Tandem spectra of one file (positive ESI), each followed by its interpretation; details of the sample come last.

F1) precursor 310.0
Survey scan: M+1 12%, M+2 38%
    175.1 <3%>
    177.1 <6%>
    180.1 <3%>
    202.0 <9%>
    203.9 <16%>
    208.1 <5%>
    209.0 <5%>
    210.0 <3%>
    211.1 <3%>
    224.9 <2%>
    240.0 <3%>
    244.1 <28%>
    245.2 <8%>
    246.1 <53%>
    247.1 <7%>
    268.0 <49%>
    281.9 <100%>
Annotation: Likely inorganic or metal-containing ion. This scan alone may not settle the call. Elutes at 19 s. Collision energy 35.

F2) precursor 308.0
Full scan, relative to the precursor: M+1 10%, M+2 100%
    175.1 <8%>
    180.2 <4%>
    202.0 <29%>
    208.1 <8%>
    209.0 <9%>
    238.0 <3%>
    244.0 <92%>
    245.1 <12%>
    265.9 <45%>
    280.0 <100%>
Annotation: Likely inorganic or metal-containing ion. This scan alone may not settle the call. Elutes at 20 s. Collision energy 35.

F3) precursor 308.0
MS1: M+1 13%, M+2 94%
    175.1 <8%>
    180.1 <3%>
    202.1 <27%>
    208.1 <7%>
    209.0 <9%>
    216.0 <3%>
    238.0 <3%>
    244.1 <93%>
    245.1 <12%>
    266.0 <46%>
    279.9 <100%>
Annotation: Likely inorganic or metal-containing ion. This scan alone may not settle the call. Elutes at 19 s. Collision energy 35.

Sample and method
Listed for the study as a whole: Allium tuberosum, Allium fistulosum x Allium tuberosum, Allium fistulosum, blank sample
Acquired on: LTQ-FT (Thermo Fisher Scientific)
Sample metadata: organism: Allium tuberosum; cultivar: Kinumidori; tissue: leaf
Study: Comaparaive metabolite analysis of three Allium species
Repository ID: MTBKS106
